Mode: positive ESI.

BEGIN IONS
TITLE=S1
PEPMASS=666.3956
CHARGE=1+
95.085 154 C7H11+
112.076 83 C6H10NO+
123.080 78 C8H11O+
148.060 155 C5H10NO4+
155.081 64 C7H11N2O2+
176.055 409 C6H10NO5+
183.076 98 C8H11N2O3+
193.159 78 C13H21O+
194.066 363 C6H12NO6+
232.081 133 C9H14NO6+
261.108 768 C10H17N2O6+
261.221 999 C18H29O+
262.224 133
279.118 646 C10H19N2O7+
289.252 113 C20H33O+
317.247 252 C21H33O2+
360.289 264 C23H38NO2+
388.284 193 C24H38NO3+
END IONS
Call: Ion C34H56N3O10+, likely [M+H]+ of C34H55N3O10; structure open. RT 6.1 min.

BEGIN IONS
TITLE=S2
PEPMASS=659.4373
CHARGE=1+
69.034 186 C4H5O+
81.070 239 C6H9+
84.044 323 C4H6NO+
95.085 348 C7H11+
100.112 193 C6H14N+
101.071 238 C4H9N2O+
103.087 191 C4H11N2O+
130.050 499 C5H8NO3+
147.076 524 C5H11N2O3+
155.081 558 C7H11N2O2+
164.070 267 C9H10NO2+
172.108 191 C7H14N3O2+
214.119 232 C9H16N3O3+
232.129 999 C9H18N3O4+
283.140 222 C12H19N4O4+
303.268 389 C21H35O+
359.294 198 C24H39O2+
659.440 362 C36H59N4O7+ precursor
END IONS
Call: [M+H]+ of C36H58N4O7; a weak lead is Fusaristatin A, C=C1NC(=O)C(C)C(CCC(C)C(=O)C=CC(C)=CCCC(C)CCCCCC)OC(=O)C(CCC(N)=O)NC(=O)C(C)CNC1=O or something close to it. RT 6.1 min.
Possible structures for C36H58N4O7 [M+H]+ (probability): 0.68 Fusaristatin A, C=C1NC(=O)C(C)C(CCC(C)C(=O)C=CC(C)=CCCC(C)CCCCCC)OC(=O)C(CCC(N)=O)NC(=O)C(C)CNC1=O; 0.32 other

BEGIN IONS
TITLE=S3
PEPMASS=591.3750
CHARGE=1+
81.070 111 C6H9+
84.044 136 C4H6NO+
95.086 129 C7H11+
103.087 221 C4H11N2O+
129.066 145 C5H9N2O2+
130.050 326 C5H8NO3+
147.076 430 C5H11N2O3+
151.075 168 C9H11O2+
157.097 118 C7H13N2O2+
193.159 174 C13H21O+
214.119 327 C9H16N3O3+
215.103 146 C9H15N2O4+
232.129 999 C9H18N3O4+
261.221 214 C18H29O+
289.216 516 C19H29O2+
332.258 244 C21H34NO2+
342.242 664 C22H32NO2+
445.306 115 C26H41N2O4+ loss of C5H10N2O3
END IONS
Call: Ion C31H51N4O7+, likely [M+H]+ of C31H50N4O7; structure open. RT 6.1 min.

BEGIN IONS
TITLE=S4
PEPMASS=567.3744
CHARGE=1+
84.044 196 C4H6NO+
95.086 159 C7H11+
103.087 274 C4H11N2O+
129.066 151 C5H9N2O2+
130.050 279 C5H8NO3+
147.076 287 C5H11N2O3+
148.060 188 C5H10NO4+
157.097 273 C7H13N2O2+
214.119 426 C9H16N3O3+
215.103 206 C9H15N2O4+
232.129 644 C9H18N3O4+
233.113 560 C9H17N2O5+
237.221 351 C16H29O+
247.206 164 C17H27O+
265.216 999 C17H29O2+
318.242 461 C20H32NO2+
421.306 154 C24H41N2O4+ loss of C5H10N2O3
550.349 172 C29H48N3O7+ loss of NH3
END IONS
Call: Ion C29H51N4O7+, likely [M+H]+ of C29H50N4O7; structure open. Likely class: Peptidomimetics. RT 6.1 min.

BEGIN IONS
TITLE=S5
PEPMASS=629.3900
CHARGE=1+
69.034 193 C4H5O+
81.070 187 C6H9+
84.044 281 C4H6NO+
95.086 369 C7H11+
101.071 206 C4H9N2O+
107.085 233 C8H11+
109.101 273 C8H13+
130.050 427 C5H8NO3+
147.076 504 C5H11N2O3+
155.081 569 C7H11N2O2+
163.148 300 C12H19+
164.070 366 C9H10NO2+
172.108 196 C7H14N3O2+
214.119 218 C9H16N3O3+
232.129 999 C9H18N3O4+
273.221 741 C19H29O+
283.140 222 C12H19N4O4+
629.395 288 C34H53N4O7+ precursor
END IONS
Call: Best ion formula, uncertain: C34H53N4O7+. Another ion of the same compound would help confirm this. RT 6.1 min.

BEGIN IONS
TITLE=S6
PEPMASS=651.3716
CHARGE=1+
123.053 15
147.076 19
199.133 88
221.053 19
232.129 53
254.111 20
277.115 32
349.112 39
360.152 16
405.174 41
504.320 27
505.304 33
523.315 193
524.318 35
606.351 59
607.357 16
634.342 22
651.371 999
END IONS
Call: Precursor loses CH3NO to 606.351. By mass alone: 147.076 C5H11N2O3+. Candidate ion formulas, none certain: C31H51N6O9+ (100% of fragment height). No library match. RT 6.1 min.

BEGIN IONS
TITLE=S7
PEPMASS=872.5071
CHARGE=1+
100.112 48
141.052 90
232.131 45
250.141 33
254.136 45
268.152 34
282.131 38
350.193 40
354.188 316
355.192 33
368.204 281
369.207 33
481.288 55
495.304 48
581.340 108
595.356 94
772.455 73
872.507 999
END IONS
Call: By mass alone: 100.112 C6H14N+. No formula scored well. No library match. RT 6.1 min.

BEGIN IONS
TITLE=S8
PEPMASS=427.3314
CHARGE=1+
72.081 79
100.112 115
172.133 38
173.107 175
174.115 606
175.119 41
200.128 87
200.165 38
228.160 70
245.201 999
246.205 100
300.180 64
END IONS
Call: By mass alone: 173.107 C11H13N2+, 100.112 C6H14N+, 72.081 C4H10N+. Candidate ion formulas, none certain: C27H43N2O2+ (67% of fragment height). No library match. RT 6.1 min.

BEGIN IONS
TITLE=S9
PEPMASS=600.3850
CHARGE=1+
86.096 81 C5H12N+
100.112 130 C6H14N+
112.076 83 C6H10NO+
148.060 205 C5H10NO4+
157.097 245 C7H13N2O2+
176.055 525 C6H10NO5+
183.076 87 C8H11N2O3+
194.066 419 C6H12NO6+
232.081 154 C9H14NO6+
233.113 107 C9H17N2O5+
251.237 80 C17H31O+
261.108 999 C10H17N2O6+
279.119 644 C10H19N2O7+
294.279 297 C19H36NO+
332.145 90 C13H22N3O7+
407.327 113 C24H43N2O3+ loss of C6H11NO6
425.337 69 C24H45N2O4+ loss of C6H9NO5
600.385 285 C30H54N3O9+ precursor
END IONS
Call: Ion C30H54N3O9+, likely [M+H]+ of C30H53N3O9; structure open. RT 6.2 min.

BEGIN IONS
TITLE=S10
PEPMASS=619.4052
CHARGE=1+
84.044 143 C4H6NO+
95.086 160 C7H11+
103.087 146 C4H11N2O+
129.066 121 C5H9N2O2+
130.050 323 C5H8NO3+
137.060 124 C8H9O2+
145.101 134 C11H13+
147.076 481 C5H11N2O3+
157.097 214 C7H13N2O2+
191.107 234 C12H15O2+
214.119 223 C9H16N3O3+
232.129 999 C9H18N3O4+
303.166 133 C12H23N4O5+
317.247 471 C21H33O2+
318.251 124
360.290 156 C23H38NO2+
370.274 272 C24H36NO2+
388.284 221 C24H38NO3+
END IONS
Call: Ion C33H55N4O7+, likely [M+H]+ of C33H54N4O7; structure open. RT 6.2 min.

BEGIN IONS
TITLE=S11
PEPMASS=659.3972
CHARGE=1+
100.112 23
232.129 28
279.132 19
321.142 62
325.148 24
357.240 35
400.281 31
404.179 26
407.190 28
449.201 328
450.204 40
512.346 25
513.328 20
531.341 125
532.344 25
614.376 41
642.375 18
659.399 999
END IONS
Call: Precursor loses CH3NO to 614.376. By mass alone: 100.112 C6H14N+. No formula scored well. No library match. RT 6.2 min.

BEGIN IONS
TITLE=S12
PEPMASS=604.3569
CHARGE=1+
197.090 24 C7H14N2NaO3+
223.069 15 C8H12N2NaO4+
243.065 10 C14H11O4+
293.147 41 C13H22N2NaO4+
330.240 21
340.148 20 C13H23N3NaO6+
357.252 9
366.126 15 C14H21N3NaO7+
376.245 11
390.200 14 C18H29N3NaO5+
436.205 39 C19H31N3NaO7+ loss of C11H20O
443.288 21 C24H40N2NaO4+ loss of C6H11NO4
461.298 238 C24H42N2NaO5+ loss of C6H9NO3
462.301 30
558.348 7
604.357 999 C30H51N3NaO8+ precursor
END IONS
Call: Best ion formula, uncertain: C30H51N3NaO8+. RT 6.2 min.

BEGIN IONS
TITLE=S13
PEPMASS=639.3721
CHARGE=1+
123.053 19 C4H8N2NaO+
152.032 14 C5H7NNaO3+
221.053 25 C8H10N2NaO4+
254.111 22 C9H17N3NaO4+
277.115 33
304.090 16 C12H15N3NaO5+
332.085 16 C13H15N3NaO6+
349.111 43 C13H18N4NaO6+
350.119 15 C24H16NO2+
360.153 16 C16H23N3NaO5+
405.174 39 C17H26N4NaO6+
492.319 27 C28H43N3NaO3+ loss of C5H9NO4
493.304 37
511.314 211
512.317 30
594.351 69 C32H49N3NaO6+ loss of CH3NO
622.345 29 C33H49N3NaO7+ loss of NH3
639.372 999 C33H52N4NaO7+ precursor
END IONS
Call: Ion C33H52N4NaO7+, likely [M+Na]+ of C33H52N4O7; structure open. Another ion of the same compound would help confirm this. RT 6.2 min.

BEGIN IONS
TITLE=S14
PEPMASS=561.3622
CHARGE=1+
151.048 13 C5H8N2NaO2+
169.059 13 C5H10N2NaO3+
184.073 15 C10H11NNaO+
272.067 32
302.245 15 C18H33NNaO+
351.127 25 C13H20N4NaO6+
364.284 19 C22H38NO3+ loss of C6H12N3NaO3
382.295 20 C22H40NO4+ loss of C6H10N3NaO2
414.309 32 C23H41N3NaO2+ loss of C5H9NO4
415.292 41
433.303 196
434.307 26
516.341 86 C27H47N3NaO5+ loss of CH3NO
517.343 13
525.137 16
543.146 57
544.336 36 C28H47N3NaO6+ loss of NH3
561.362 999 C28H50N4NaO6+ precursor
END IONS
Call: Best ion formula, uncertain: C28H50N4NaO6+. RT 6.2 min.

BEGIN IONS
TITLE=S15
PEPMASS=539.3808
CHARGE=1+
84.044 425 C4H6NO+
86.060 160 C4H8NO+
103.087 492 C4H11N2O+
129.066 306 C5H9N2O2+
130.050 372 C5H8NO3+
147.076 423 C5H11N2O3+
157.097 237 C7H13N2O2+
214.119 680 C9H16N3O3+
215.103 201 C9H15N2O4+
232.129 999 C9H18N3O4+
237.221 264 C16H29O+
254.248 510 C16H32NO+
280.263 378 C18H34NO+
393.311 186 C23H41N2O3+ loss of C5H10N2O3
409.306 134 C23H41N2O4+ loss of C5H10N2O2
521.134 226
522.354 248 C28H48N3O6+ loss of NH3
539.381 381 C28H51N4O6+ precursor
END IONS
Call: Ion C28H51N4O6+, likely [M+H]+ of C28H50N4O6; structure open. RT 6.2 min.

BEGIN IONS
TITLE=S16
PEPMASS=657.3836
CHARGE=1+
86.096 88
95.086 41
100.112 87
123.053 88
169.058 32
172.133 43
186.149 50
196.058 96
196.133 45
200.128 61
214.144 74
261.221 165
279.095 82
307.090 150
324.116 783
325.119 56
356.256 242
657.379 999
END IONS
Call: By mass alone: 172.133 C9H18NO2+, 100.112 C6H14N+, 95.086 C7H11+, 86.096 C5H12N+. No formula scored well. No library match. RT 6.2 min.

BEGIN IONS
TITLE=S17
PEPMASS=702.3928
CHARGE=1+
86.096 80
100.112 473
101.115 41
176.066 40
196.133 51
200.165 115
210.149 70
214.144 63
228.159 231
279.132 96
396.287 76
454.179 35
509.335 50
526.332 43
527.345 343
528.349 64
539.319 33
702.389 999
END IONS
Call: Candidate ion formulas, none certain: C35H57N3NaO10+ (93% of fragment height). If right, neutral C35H57N3O10, [M+Na]+. Assuming C35H57N3NaO10+: main product ions: 527.345 C29H48N2NaO5+, 526.332 C23H48N3O10+, 509.335 C29H46N2NaO4+, 454.179 C18H29N3NaO9+, 279.132 C12H20N2NaO4+, 228.159 C12H22NO3+, 214.144 C11H20NO3+, 210.149 C12H20NO2+, 200.165 C11H22NO2+, 196.133 C11H18NO2+, 176.066 C5H10N3O4+, 100.112 C6H14N+, 86.096 C5H12N+. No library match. RT 6.3 min.

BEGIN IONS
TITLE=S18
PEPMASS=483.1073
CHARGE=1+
81.070 8
100.112 13
210.149 11
271.167 9
310.302 12
383.254 9
412.094 8
440.089 255 C26H16O7+•
441.093 46
483.107 999 C28H19O8+ precursor
END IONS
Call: Best ion formula, uncertain: C28H19O8+. RT 6.3 min.

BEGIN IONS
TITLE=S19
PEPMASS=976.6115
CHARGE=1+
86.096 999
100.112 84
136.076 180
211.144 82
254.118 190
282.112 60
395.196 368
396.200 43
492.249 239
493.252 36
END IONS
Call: By mass alone: 136.076 C8H10NO+, 100.112 C6H14N+, 86.096 C5H12N+. No formula scored well. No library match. RT 6.3 min.

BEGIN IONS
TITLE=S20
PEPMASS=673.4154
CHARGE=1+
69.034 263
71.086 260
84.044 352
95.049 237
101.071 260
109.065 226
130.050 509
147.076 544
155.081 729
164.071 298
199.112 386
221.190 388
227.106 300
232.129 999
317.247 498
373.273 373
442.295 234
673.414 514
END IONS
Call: By mass alone: 155.081 C7H11N2O2+, 147.076 C5H11N2O3+, 130.050 C5H8NO3+, 109.065 C7H9O+, 101.071 C4H9N2O+, 95.049 C6H7O+, 84.044 C4H6NO+, 71.086 C5H11+, 69.034 C4H5O+. Candidate ion formulas, none certain: C36H57N4O8+ (100% of fragment height). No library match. RT 6.3 min.

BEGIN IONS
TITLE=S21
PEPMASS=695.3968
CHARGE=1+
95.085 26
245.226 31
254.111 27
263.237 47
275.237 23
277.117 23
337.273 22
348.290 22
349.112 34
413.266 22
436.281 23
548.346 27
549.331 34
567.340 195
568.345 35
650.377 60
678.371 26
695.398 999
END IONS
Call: Precursor loses NH3 to 678.371, CH3NO to 650.377. By mass alone: 95.085 C7H11+. Candidate ion formulas, none certain: C32H59N2O14+ (100% of fragment height). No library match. RT 6.3 min.

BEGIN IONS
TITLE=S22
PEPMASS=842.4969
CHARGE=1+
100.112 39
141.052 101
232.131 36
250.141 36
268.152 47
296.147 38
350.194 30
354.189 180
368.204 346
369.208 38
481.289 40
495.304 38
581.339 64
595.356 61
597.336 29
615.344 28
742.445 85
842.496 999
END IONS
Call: By mass alone: 100.112 C6H14N+. No formula scored well. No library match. RT 6.3 min.

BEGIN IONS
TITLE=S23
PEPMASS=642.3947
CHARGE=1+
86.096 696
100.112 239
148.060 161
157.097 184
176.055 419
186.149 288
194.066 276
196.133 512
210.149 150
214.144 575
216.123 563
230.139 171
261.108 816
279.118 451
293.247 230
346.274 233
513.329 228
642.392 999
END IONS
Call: By mass alone: 157.097 C7H13N2O2+, 100.112 C6H14N+, 86.096 C5H12N+. Candidate ion formulas, none certain: C32H56N3O10+ (100% of fragment height). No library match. RT 6.4 min.

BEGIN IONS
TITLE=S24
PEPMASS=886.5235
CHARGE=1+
100.112 46 C6H14N+
141.052 69
232.131 43
250.141 50
268.152 59
296.147 47
350.193 30
368.204 425
369.207 43
414.209 36
432.220 26
495.304 75
595.356 134
596.359 23
641.361 40
659.372 43
786.471 58 C37H74NO12P2+ loss of C5H8O2
886.523 999 C42H82NO14P2+ precursor
END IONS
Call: Tentatively the lipid LPA 18:2 (C21H39O7P, [2M+NH4]+). Another ion of the same compound would help confirm this. RT 6.4 min.

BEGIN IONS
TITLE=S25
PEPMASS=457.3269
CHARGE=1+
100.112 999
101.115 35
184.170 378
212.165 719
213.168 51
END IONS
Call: Candidate ion formulas, none certain: C24H45N2O6+ (84% of fragment height). Assuming C24H45N2O6+: peaks explained: 212.165 C12H22NO2+, 184.170 C11H22NO+, 100.112 C6H14N+. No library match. RT 6.4 min.

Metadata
Organism or sample type: Alternaria
Acquired on: Q Exactive
Study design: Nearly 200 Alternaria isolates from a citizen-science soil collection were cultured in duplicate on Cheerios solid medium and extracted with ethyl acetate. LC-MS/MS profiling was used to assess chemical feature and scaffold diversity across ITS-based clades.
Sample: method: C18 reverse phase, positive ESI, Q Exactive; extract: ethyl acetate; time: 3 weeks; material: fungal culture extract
Title: Chemical and Genetic Fungal Diversity
Keywords: LCMS, ALTERNARIA
